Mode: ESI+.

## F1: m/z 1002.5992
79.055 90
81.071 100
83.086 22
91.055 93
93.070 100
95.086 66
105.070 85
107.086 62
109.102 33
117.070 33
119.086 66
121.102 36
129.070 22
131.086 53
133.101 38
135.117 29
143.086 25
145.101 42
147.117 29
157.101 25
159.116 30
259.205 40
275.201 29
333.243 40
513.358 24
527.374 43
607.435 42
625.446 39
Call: Tentative composition C51H88NO18+. Collision energy 27.5.
Peaks: 79.055 C6H7+; 81.071 C6H9+; 83.086 C6H11+; 91.055 C7H7+; 93.070 C7H9+; 95.086 C7H11+; 105.070 C8H9+; 107.086 C8H11+; 109.102 C8H13+; 117.070 C9H9+; 119.086 C9H11+; 121.102 C9H13+; 129.070 C10H9+; 131.086 C10H11+; 133.101 C10H13+; 135.117 C10H15+; 143.086 C11H11+; 145.101 C11H13+; 147.117 C11H15+; 157.101 C12H13+; 159.116 C12H15+; 275.201 C18H27O2+; 333.243 C21H33O3+; 513.358 C32H49O5+; 625.446 C39H61O6+

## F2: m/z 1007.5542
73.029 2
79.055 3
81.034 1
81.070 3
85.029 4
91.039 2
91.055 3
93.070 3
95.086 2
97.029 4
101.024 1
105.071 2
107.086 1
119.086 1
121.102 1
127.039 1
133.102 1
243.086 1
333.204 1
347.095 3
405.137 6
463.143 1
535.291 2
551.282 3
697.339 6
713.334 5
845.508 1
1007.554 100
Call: Tentative composition C51H84NaO18+. Collision energy 27.5.
Peaks: 73.029 C3H5O2+; 79.055 C6H7+; 81.034 C5H5O+; 81.070 C6H9+; 85.029 C4H5O2+; 91.039 C3H7O3+; 91.055 C7H7+; 93.070 C7H9+; 95.086 C7H11+; 97.029 C5H5O2+; 101.024 C4H5O3+; 105.071 C8H9+; 107.086 C8H11+; 119.086 C9H11+; 121.102 C9H13+; 127.039 C6H7O3+; 133.102 C10H13+; 333.204 C18H30NaO4+; 347.095 C12H20NaO10+; 405.137 C15H26NaO11+; 463.143 C17H28NaO13+; 1007.554 C51H84NaO18+ precursor

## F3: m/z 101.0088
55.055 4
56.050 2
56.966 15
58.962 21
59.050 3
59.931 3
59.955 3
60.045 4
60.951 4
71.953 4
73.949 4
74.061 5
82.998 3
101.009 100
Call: Neutral losses: H2O to 82.998, C3H6 to 58.962. Collision energy 27.5.

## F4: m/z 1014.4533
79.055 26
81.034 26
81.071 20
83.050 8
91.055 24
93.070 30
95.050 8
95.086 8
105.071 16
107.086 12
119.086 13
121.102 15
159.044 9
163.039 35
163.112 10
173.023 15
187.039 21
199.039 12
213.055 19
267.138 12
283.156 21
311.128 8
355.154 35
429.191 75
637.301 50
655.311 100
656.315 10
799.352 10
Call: Low-mass fragments fit 163.112 C11H15O+, 121.102 C9H13+, 119.086 C9H11+, 107.086 C8H11+, 105.071 C8H9+, 95.086 C7H11+, 93.070 C7H9+, 91.055 C7H7+, 83.050 C5H7O+, 81.071 C6H9+, 81.034 C5H5O+, 79.055 C6H7+. Possible markers: 91.055 (benzyl or tropylium). Collision energy 27.5.

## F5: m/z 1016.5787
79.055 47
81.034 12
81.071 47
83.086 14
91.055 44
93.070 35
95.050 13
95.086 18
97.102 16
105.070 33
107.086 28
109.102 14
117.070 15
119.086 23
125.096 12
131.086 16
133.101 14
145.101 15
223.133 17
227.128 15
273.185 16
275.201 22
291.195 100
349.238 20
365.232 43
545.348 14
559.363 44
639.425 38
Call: Tentative composition C51H86NO19+. Collision energy 27.5.
Peaks: 79.055 C6H7+; 81.034 C5H5O+; 81.071 C6H9+; 83.086 C6H11+; 91.055 C7H7+; 93.070 C7H9+; 95.050 C6H7O+; 95.086 C7H11+; 97.102 C7H13+; 105.070 C8H9+; 107.086 C8H11+; 109.102 C8H13+; 117.070 C9H9+; 119.086 C9H11+; 125.096 C8H13O+; 131.086 C10H11+; 133.101 C10H13+; 145.101 C11H13+; 223.133 C13H19O3+; 227.128 C12H19O4+; 273.185 C18H25O2+; 275.201 C18H27O2+; 291.195 C18H27O3+; 349.238 C21H33O4+; 365.232 C21H33O5+; 559.363 C33H51O7+; 639.425 C39H59O7+

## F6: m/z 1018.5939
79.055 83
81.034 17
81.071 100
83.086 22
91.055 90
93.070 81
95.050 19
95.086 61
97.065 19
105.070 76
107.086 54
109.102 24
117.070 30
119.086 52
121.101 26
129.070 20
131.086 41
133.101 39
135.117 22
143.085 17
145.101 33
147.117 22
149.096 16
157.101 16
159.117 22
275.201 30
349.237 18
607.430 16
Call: Tentative composition C51H88NO19+. Collision energy 27.5.
Peaks: 79.055 C6H7+; 81.034 C5H5O+; 81.071 C6H9+; 83.086 C6H11+; 91.055 C7H7+; 93.070 C7H9+; 95.050 C6H7O+; 95.086 C7H11+; 97.065 C6H9O+; 105.070 C8H9+; 107.086 C8H11+; 109.102 C8H13+; 117.070 C9H9+; 119.086 C9H11+; 121.101 C9H13+; 129.070 C10H9+; 131.086 C10H11+; 133.101 C10H13+; 135.117 C10H15+; 143.085 C11H11+; 145.101 C11H13+; 147.117 C11H15+; 149.096 C10H13O+; 157.101 C12H13+; 159.117 C12H15+; 275.201 C18H27O2+; 349.237 C21H33O4+

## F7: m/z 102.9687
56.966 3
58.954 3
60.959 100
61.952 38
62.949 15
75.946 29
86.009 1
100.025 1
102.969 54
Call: Likely inorganic or metal-containing ion. Collision energy 27.5.

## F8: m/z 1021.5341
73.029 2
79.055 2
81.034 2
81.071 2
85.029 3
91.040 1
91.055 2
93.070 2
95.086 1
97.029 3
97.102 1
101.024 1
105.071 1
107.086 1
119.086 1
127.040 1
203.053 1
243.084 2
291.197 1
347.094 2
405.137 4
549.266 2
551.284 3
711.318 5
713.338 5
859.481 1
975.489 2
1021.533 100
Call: Neutral losses: C6H10O5 to 859.481. Low-mass fragments fit 127.040 C6H7O3+, 119.086 C9H11+, 107.086 C8H11+, 101.024 C4H5O3+, 97.102 C7H13+, 97.029 C5H5O2+, 95.086 C7H11+, 93.070 C7H9+, 91.055 C7H7+, 91.040 C3H7O3+, 85.029 C4H5O2+, 81.071 C6H9+, 81.034 C5H5O+, 79.055 C6H7+. Possible markers: 91.055 (benzyl or tropylium). Collision energy 27.5.

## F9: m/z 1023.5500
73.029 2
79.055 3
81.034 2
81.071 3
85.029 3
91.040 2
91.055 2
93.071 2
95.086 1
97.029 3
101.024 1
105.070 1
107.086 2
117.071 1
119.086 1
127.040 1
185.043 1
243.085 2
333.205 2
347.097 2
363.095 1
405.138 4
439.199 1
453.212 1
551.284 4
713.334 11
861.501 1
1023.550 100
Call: Likely formula C51H84O19 ([M+Na]+, ion C51H84NaO19+). Collision energy 27.5.
Peaks: 73.029 C3H5O2+; 79.055 C6H7+; 81.034 C5H5O+; 81.071 C6H9+; 85.029 C4H5O2+; 91.040 C3H7O3+; 91.055 C7H7+; 93.071 C7H9+; 95.086 C7H11+; 97.029 C5H5O2+; 101.024 C4H5O3+; 105.070 C8H9+; 107.086 C8H11+; 117.071 C9H9+; 119.086 C9H11+; 127.040 C6H7O3+; 185.043 C6H10NaO5+; 243.085 C9H16NaO6+; 333.205 C18H30NaO4+; 347.097 C12H20NaO10+; 405.138 C15H26NaO11+; 439.199 C22H31O9+; 1023.550 C51H84NaO19+ precursor

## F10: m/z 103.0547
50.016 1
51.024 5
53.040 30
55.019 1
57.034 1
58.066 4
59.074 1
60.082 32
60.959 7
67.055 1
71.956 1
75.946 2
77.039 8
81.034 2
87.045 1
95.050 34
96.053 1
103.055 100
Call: The ion is C8H7+. Collision energy 27.5.

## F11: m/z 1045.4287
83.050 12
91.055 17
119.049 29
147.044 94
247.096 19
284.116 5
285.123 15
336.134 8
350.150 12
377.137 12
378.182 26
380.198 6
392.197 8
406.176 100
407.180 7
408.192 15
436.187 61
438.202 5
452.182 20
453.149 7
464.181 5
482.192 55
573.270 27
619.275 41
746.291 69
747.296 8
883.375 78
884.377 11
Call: Low-mass fragments fit 91.055 C7H7+, 83.050 C5H7O+. Possible markers: 91.055 (benzyl or tropylium). Collision energy 27.5.

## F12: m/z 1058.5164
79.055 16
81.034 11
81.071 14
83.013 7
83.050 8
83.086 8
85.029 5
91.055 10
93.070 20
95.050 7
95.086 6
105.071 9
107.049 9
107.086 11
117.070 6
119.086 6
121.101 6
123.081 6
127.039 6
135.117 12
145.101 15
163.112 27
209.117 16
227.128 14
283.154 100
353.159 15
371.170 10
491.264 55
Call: Tentative composition C51H80NO22+. Collision energy 27.5.
Peaks: 79.055 C6H7+; 81.034 C5H5O+; 81.071 C6H9+; 83.013 C4H3O2+; 83.050 C5H7O+; 83.086 C6H11+; 85.029 C4H5O2+; 91.055 C7H7+; 93.070 C7H9+; 95.050 C6H7O+; 95.086 C7H11+; 105.071 C8H9+; 107.049 C7H7O+; 107.086 C8H11+; 117.070 C9H9+; 119.086 C9H11+; 121.101 C9H13+; 123.081 C8H11O+; 127.039 C6H7O3+; 135.117 C10H15+; 145.101 C11H13+; 163.112 C11H15O+; 209.117 C12H17O3+; 227.128 C12H19O4+; 283.154 C15H23O5+; 353.159 C18H25O7+; 371.170 C18H27O8+; 491.264 C27H39O8+

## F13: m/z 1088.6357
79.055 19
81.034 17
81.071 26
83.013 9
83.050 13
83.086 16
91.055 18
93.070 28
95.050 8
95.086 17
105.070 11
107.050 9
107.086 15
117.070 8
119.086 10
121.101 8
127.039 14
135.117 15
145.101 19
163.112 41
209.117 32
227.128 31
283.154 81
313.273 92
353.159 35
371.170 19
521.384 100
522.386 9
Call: Low-mass fragments fit 163.112 C11H15O+, 145.101 C11H13+, 135.117 C10H15+, 127.039 C6H7O3+, 121.101 C9H13+, 119.086 C9H11+, 117.070 C9H9+, 107.086 C8H11+, 107.050 C7H7O+, 105.070 C8H9+, 95.086 C7H11+, 95.050 C6H7O+, 93.070 C7H9+, 91.055 C7H7+, 83.086 C6H11+, 83.050 C5H7O+, 83.013 C4H3O2+, 81.071 C6H9+, 81.034 C5H5O+, 79.055 C6H7+. Possible markers: 91.055 (benzyl or tropylium). Collision energy 27.5.

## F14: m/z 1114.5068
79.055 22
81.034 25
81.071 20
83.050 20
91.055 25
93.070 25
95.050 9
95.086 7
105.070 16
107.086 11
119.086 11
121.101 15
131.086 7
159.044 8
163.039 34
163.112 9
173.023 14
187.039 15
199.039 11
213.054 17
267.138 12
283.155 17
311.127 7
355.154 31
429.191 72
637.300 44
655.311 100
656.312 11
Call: Low-mass fragments fit 131.086 C10H11+, 121.101 C9H13+, 119.086 C9H11+, 107.086 C8H11+, 105.070 C8H9+, 95.086 C7H11+, 95.050 C6H7O+, 93.070 C7H9+, 91.055 C7H7+, 83.050 C5H7O+, 81.071 C6H9+, 81.034 C5H5O+, 79.055 C6H7+. Possible markers: 91.055 (benzyl or tropylium). Collision energy 27.5.

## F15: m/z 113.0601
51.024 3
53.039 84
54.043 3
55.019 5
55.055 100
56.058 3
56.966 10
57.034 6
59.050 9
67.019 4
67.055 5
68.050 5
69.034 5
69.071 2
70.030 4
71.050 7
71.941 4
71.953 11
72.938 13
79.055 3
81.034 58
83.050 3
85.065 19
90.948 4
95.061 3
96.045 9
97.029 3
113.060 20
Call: Likely formula C6H8O2 ([M+H]+, ion C6H9O2+). Collision energy 27.5.
Peaks: 53.039 C4H5+; 55.019 C3H3O+; 55.055 C4H7+; 57.034 C3H5O+; 59.050 C3H7O+; 67.055 C5H7+; 69.034 C4H5O+; 71.050 C4H7O+; 81.034 C5H5O+; 85.065 C5H9O+; 113.060 C6H9O2+ precursor

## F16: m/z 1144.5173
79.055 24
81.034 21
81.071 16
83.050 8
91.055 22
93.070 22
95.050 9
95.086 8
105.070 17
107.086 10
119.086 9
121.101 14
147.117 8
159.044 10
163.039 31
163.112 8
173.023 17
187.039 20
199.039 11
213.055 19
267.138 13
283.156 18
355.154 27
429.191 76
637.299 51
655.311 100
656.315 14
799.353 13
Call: Tentative composition C54H82NO25+. Collision energy 27.5.
Peaks: 79.055 C6H7+; 81.034 C5H5O+; 81.071 C6H9+; 83.050 C5H7O+; 91.055 C7H7+; 93.070 C7H9+; 95.050 C6H7O+; 95.086 C7H11+; 105.070 C8H9+; 107.086 C8H11+; 119.086 C9H11+; 121.101 C9H13+; 147.117 C11H15+; 159.044 C10H7O2+; 163.039 C9H7O3+; 163.112 C11H15O+; 187.039 C11H7O3+; 199.039 C12H7O3+; 213.055 C13H9O3+; 267.138 C18H19O2+; 355.154 C21H23O5+; 429.191 C24H29O7+; 655.311 C36H47O11+; 799.353 C42H55O15+

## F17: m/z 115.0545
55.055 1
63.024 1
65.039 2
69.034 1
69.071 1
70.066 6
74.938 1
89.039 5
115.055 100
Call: Low-mass fragments fit 89.039 C7H5+, 65.039 C5H5+, 63.024 C5H3+. Collision energy 27.5.

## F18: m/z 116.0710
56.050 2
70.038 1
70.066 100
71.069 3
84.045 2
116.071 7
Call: Likely formula C5H9NO2 ([M+H]+, ion C5H10NO2+). Likely class: Carboxylic acids and derivatives. Collision energy 27.5.
Ranked candidates for C5H9NO2 [M+H]+: 1-methylazetidine-2-carboxylic acid, CN1CCC1C(=O)O: 28%; Proline, O=C(O)C1CCCN1: 11%; 2-amino-3-methylbut-3-enoic acid, C=C(C)C(N)C(=O)O: 5%; not listed: 56%
Peaks: 70.066 C4H8N+; 116.071 C5H10NO2+ precursor

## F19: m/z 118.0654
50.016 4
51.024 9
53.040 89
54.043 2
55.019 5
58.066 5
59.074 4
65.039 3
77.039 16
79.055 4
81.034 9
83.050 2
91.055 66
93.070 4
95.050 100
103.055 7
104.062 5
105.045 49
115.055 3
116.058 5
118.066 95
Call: Tentative composition C8H8N+. Collision energy 27.5.
Peaks: 51.024 C4H3+; 53.040 C4H5+; 77.039 C6H5+; 91.055 C7H7+; 118.066 C8H8N+ precursor

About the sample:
Organism listed for the study: Lygodium japonicum
MS platform: Q Exactive
Dataset: Reference metabolome of Lygodium japonicum, several tissues, redundant spectra removed
